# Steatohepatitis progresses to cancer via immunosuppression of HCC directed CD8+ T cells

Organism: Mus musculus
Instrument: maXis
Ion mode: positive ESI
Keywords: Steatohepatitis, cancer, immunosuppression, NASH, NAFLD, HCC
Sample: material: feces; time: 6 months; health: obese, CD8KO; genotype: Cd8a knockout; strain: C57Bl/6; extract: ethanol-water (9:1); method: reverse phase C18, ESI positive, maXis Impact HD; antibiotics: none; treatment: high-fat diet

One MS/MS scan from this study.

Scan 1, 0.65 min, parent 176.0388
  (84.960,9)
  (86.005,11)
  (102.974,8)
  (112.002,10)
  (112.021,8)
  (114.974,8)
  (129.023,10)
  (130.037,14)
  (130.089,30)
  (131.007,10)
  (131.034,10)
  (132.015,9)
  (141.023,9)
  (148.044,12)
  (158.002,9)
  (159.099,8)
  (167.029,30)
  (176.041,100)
Mass differences fit CO to 148.044.
